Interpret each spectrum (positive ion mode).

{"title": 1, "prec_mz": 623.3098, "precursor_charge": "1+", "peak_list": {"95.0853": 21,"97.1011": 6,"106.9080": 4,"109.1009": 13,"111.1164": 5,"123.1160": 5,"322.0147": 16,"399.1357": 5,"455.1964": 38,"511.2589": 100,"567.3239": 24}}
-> By mass alone: 109.1009 C8H13+, 97.1011 C7H13+, 95.0853 C7H11+. No confident formula. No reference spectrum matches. tR 48.0 min.

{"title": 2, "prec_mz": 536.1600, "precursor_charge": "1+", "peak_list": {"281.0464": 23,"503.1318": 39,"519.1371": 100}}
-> Reads as siloxane background ion. A better scan would help confirm this. Estimated probability 0.93. tR 48.2 min.

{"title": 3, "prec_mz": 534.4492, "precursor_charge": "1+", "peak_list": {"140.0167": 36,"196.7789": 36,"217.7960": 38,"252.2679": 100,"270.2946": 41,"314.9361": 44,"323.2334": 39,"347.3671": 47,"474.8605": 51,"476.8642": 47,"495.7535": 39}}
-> Tentative composition C33H60NO4+. Some main peaks are unassigned, so the spectrum may be mixed. tR 48.4 min.

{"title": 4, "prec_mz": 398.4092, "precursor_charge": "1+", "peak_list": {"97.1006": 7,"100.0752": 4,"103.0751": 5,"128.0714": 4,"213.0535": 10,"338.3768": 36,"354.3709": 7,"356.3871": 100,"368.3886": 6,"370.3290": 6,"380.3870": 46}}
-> By mass alone: 103.0751 C5H11O2+, 97.1006 C7H13+. No confident formula. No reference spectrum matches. tR 48.4 min.

{"title": 5, "prec_mz": 601.5161, "precursor_charge": "1+", "peak_list": {"91.0542": [9, "C7H7+"],"93.0698": [22, "C7H9+"],"95.0854": [100, "C7H11+"],"97.1010": [30, "C7H13+"],"107.0853": [17, "C8H11+"],"109.1010": [52, "C8H13+"],"111.1167": [11, "C8H15+"],"113.0958": [10, "C7H13O+"],"119.0852": [10, "C9H11+"],"121.1010": [37, "C9H13+"],"123.1165": [23, "C9H15+"],"133.1009": [13, "C10H13+"],"135.1165": [31, "C10H15+"],"137.1322": [15, "C10H17+"],"139.1115": [8, "C9H15O+"],"147.1165": [12, "C11H15+"],"149.1322": [21, "C11H17+"],"161.1321": [10, "C12H17+"],"163.1478": [12, "C12H19+"],"263.2363": [9, "C18H31O+"],"265.2519": [21, "C18H33O+"],"601.5175": [84, "C39H69O4+ (precursor)"]}}
-> Ion C39H69O4+, likely [M+H-H2O]+ of C39H70O5; structure open. Estimated probability 0.83. tR 48.5 min.

{"title": 6, "prec_mz": 821.5262, "precursor_charge": "1+", "peak_list": {"95.0855": [6, "C7H11+"],"120.9658": 77,"195.0023": [15, "C3H9NaO6P+"],"337.2722": 15,"339.2883": [100, "C21H39O3+"],"359.2542": [5, "C21H36NaO3+"],"361.2697": [10, "C21H38NaO3+"],"363.2883": [87, "C23H39O3+"],"365.3033": 16,"385.2700": 34,"457.2307": [21, "C21H39NaO7P+"],"459.2464": [61, "C21H41NaO7P+"],"483.2462": [77, "C23H41NaO7P+"],"485.2620": [15, "C23H43NaO7P+"]}}
-> Tentative composition C44H79NaO10P+. tR 48.9 min.

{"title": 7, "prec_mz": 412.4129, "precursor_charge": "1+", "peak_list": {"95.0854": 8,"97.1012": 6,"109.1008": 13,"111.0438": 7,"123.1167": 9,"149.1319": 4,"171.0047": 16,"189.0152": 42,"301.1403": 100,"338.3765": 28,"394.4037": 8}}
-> Composition C26H54NO2+; not identified further. A better scan would help confirm this. Some main peaks are unassigned, so the spectrum may be mixed. tR 48.9 min.

{"title": 8, "prec_mz": 1249.7328, "precursor_charge": "1+", "peak_list": {"388.1205": [2, "C14H23NNaO10+"],"730.2363": 1,"884.6052": 21,"885.6074": 4,"1046.6572": [7, "C52H97NNaO18+"],"1047.6578": 2,"1249.7366": [100, "C60H110N2NaO23+ (precursor)"]}}
-> Tentatively CCCCCCCCCCCCCC=CC(O)C(COC1OC(CO)C(OC2OC(CO)C(OC3OC(CO)C(O)C(O)C3NC(C)=O)C(OC3OC(CO)C(O)C(O)C3O)C2O)C(O)C1O)NC(=O)CCCCCCCCCCCCCCC or a related isomer (C60H110N2O23, [M+Na]+). Class: Sphingolipids. Estimated probability 0.52. tR 49.1 min.

{"title": 9, "prec_mz": 461.3606, "precursor_charge": "1+", "peak_list": {"123.1165": [4, "C9H15+"],"149.0227": [100, "C8H5O3+"],"167.0334": [7, "C8H7O4+"]}}
-> Tentatively 1-O-decyl 2-O-(9-methyldecyl) benzene-1,2-dicarboxylate, CCCCCCCCCCOC(=O)c1ccccc1C(=O)OCCCCCCCCC(C)C or a related isomer (C29H48O4, [M+H]+). Class: Benzene and substituted derivatives. Estimated probability 0.52. tR 49.4 min.
Possible structures for C29H48O4 [M+H]+ (probability): 1-O-decyl 2-O-undecyl benzene-1,2-dicarboxylate, CCCCCCCCCCCOC(=O)c1ccccc1C(=O)OCCCCCCCCCC (25%); CCCCCCCCCCCCCCOC(=O)c1ccccc1C(=O)OC(C(C)C)C(C)C (4%); 2-O-heptan-2-yl 1-O-tetradecyl benzene-1,2-dicarboxylate, CCCCCCCCCCCCCCOC(=O)c1ccccc1C(=O)OC(C)CCCCC (3%); 1-O-decyl 2-O-(9-methyldecyl) benzene-1,2-dicarboxylate, CCCCCCCCCCOC(=O)c1ccccc1C(=O)OCCCCCCCCC(C)C (3%); other (65%)

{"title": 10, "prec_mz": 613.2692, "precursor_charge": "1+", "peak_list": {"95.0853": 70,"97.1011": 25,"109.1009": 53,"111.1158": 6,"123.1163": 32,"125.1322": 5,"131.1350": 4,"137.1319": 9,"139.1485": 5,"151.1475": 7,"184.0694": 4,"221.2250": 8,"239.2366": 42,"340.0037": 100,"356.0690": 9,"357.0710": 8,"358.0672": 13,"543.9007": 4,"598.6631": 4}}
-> By mass alone: 151.1475 C11H19+, 137.1319 C10H17+, 125.1322 C9H17+, 123.1163 C9H15+, 111.1158 C8H15+, 109.1009 C8H13+, 97.1011 C7H13+, 95.0853 C7H11+. No confident formula. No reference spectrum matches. tR 49.4 min.

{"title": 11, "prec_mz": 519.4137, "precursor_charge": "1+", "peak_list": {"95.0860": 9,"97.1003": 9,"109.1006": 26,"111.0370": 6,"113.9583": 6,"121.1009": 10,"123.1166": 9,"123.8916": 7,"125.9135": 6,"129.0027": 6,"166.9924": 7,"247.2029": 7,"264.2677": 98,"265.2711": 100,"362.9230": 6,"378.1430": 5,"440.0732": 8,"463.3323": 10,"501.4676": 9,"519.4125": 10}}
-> By mass alone: 123.1166 C9H15+, 121.1009 C9H13+, 109.1006 C8H13+, 97.1003 C7H13+, 95.0860 C7H11+. No confident formula. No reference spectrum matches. tR 49.6 min.

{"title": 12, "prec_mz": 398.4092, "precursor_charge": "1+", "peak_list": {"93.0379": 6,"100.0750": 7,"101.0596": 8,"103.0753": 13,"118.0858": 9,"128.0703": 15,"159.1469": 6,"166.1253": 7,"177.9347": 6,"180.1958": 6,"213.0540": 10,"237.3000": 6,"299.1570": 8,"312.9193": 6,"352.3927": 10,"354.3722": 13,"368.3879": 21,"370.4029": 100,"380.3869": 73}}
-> By mass alone: 128.0703 C6H10NO2+, 118.0858 C5H12NO2+, 103.0753 C5H11O2+, 101.0596 C5H9O2+. No confident formula. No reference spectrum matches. tR 49.8 min.

{"title": 13, "prec_mz": 419.3136, "precursor_charge": "1+", "peak_list": {"95.0853": [5, "C7H11+"],"97.1010": [5, "C7H13+"],"109.1004": [7, "C8H13+"],"135.0800": [6, "C9H11O+"],"149.0228": [100, "C8H5O3+"],"360.8385": 5,"401.3425": 7}}
-> Ion C26H43O4+, likely [M+H]+ of C26H42O4; structure open. Class: Benzene and substituted derivatives. Estimated probability 0.77. tR 49.9 min.
Possible structures for C26H42O4 [M+H]+ (probability): Diisononyl phthalate, CC(C)CCCCCCOC(=O)c1ccccc1C(=O)OCCCCCCC(C)C (13%); Octyl decyl phthalate, CCCCCCCCCCOC(=O)c1ccccc1C(=O)OCCCCCCCC (5%); 1-O-dodecyl 2-O-(4-methylpentyl) benzene-1,2-dicarboxylate, CCCCCCCCCCCCOC(=O)c1ccccc1C(=O)OCCCC(C)C (3%); Dinonyl phthalate, CCCCCCCCCOC(=O)c1ccccc1C(=O)OCCCCCCCCC (3%); other (76%)

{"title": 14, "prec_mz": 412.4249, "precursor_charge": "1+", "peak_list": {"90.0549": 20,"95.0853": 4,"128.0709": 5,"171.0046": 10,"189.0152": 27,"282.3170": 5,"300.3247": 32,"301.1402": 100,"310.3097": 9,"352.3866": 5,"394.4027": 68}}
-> By mass alone: 128.0709 C6H10NO2+, 90.0549 C3H8NO2+. No confident formula. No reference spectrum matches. tR 50.2 min.

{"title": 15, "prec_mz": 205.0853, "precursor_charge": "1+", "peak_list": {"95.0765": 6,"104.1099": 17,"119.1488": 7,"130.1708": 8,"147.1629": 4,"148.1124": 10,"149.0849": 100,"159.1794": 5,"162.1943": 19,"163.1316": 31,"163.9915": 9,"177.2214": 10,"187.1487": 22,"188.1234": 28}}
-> No confident formula. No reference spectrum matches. tR 50.3 min.

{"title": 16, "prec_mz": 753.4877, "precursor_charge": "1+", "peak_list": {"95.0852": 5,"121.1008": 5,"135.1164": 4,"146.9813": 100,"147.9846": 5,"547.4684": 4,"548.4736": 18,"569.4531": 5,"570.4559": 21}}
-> By mass alone: 121.1008 C9H13+, 95.0852 C7H11+. No confident formula. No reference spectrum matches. tR 50.3 min.

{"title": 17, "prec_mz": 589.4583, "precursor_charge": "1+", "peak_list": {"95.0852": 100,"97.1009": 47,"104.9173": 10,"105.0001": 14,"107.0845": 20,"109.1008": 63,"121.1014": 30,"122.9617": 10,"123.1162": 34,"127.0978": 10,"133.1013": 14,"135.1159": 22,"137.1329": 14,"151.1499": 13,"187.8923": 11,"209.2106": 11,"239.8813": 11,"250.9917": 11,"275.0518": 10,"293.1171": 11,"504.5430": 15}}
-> Tentative formulas, best first: C40H61O3+ (62% of fragment height). Assuming C40H61O3+: fragment formulas: 293.1171 C19H17O3+, 137.1329 C10H17+, 135.1159 C10H15+, 133.1013 C10H13+, 123.1162 C9H15+, 121.1014 C9H13+, 109.1008 C8H13+, 107.0845 C8H11+, 97.1009 C7H13+, 95.0852 C7H11+. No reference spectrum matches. tR 50.4 min.

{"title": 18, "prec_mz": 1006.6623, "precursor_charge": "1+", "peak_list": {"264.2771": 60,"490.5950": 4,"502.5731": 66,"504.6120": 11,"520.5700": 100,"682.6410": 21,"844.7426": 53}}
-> Composition C52H96NO17+; not identified further. A better scan would help confirm this. Some main peaks are unassigned, so the spectrum may be mixed. tR 50.7 min.

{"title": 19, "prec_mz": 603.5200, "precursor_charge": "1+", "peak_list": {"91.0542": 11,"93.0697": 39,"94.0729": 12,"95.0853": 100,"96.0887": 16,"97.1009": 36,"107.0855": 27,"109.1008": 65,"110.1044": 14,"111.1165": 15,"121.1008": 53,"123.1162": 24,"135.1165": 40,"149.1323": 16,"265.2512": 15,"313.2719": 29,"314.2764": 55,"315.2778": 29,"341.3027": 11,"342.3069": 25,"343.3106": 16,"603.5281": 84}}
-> By mass alone: 149.1323 C11H17+, 135.1165 C10H15+, 123.1162 C9H15+, 121.1008 C9H13+, 111.1165 C8H15+, 109.1008 C8H13+, 107.0855 C8H11+, 97.1009 C7H13+, 95.0853 C7H11+, 93.0697 C7H9+, 91.0542 C7H7+. No confident formula. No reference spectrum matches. tR 50.8 min.

{"title": 20, "prec_mz": 861.5400, "precursor_charge": "1+", "peak_list": {"283.0182": [100, "C6H13NaO9P+"],"284.0216": 31,"285.0225": 20,"577.5171": 4,"578.5205": 7,"579.5237": 21}}
-> A weak lead: PI 34:0, C43H83O13P, [M+Na]+. Estimated probability 0.50. tR 50.9 min.

{"title": 21, "prec_mz": 605.4500, "peak_list": {"93.0695": [12, "C7H9+"],"95.0853": [100, "C7H11+"],"96.0887": 27,"97.1011": [44, "C7H13+"],"98.1043": 16,"107.0851": [16, "C8H11+"],"109.1009": [71, "C8H13+"],"110.1044": 24,"111.1165": [25, "C8H15+"],"121.1009": [41, "C9H13+"],"122.1043": 13,"123.1163": [27, "C9H15+"],"124.1199": 13,"135.1165": [37, "C10H15+"],"136.1202": 15,"149.1321": [21, "C11H17+"],"150.1351": 12,"247.2406": [19, "C18H31+"],"248.2448": 17,"265.2517": [64, "C18H33O+"],"266.2556": 62,"267.2570": 14}}
-> Tentative composition C32H65N2O6S+. This ion alone may not settle the call. Estimated probability 0.54. tR 51.1 min.

{"title": 22, "prec_mz": 766.5544, "precursor_charge": "1+", "peak_list": {"95.0856": [18, "C7H11+"],"97.1007": [5, "C7H13+"],"98.9830": [6, "H4O4P+"],"121.1000": [11, "C9H13+"],"133.0852": 7,"137.0020": 5,"146.9814": 100,"155.0100": [18, "C3H8O5P+"],"179.0169": 5,"184.0728": [57, "C5H15NO4P+"],"189.7841": 5,"198.8236": 5,"207.9991": [6, "C5H7NO6P+"],"247.2015": 6,"259.9151": 6,"296.8484": 5,"324.9710": 8,"380.9924": 5,"549.3010": 7,"561.4870": 26,"583.4681": 13,"661.1298": 5}}
-> Tentative composition C40H81NO10P+. Class: Glycerophospholipids. Estimated probability 0.74. tR 51.6 min.

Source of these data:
Species: Homo sapiens
Acquired on: LTQ Orbitrap Velos
Study design: Primary human airway epithelial cells were infected with icMERS-CoV or mock-infected and collected over a time course (0 to 48 h) for lipidomics. The design allows comparison of infected versus mock cells at matched time points.
Material: primary human airway epithelial cells
Extract: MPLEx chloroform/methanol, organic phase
Treatment: mock infection
Time: 12 h
Method: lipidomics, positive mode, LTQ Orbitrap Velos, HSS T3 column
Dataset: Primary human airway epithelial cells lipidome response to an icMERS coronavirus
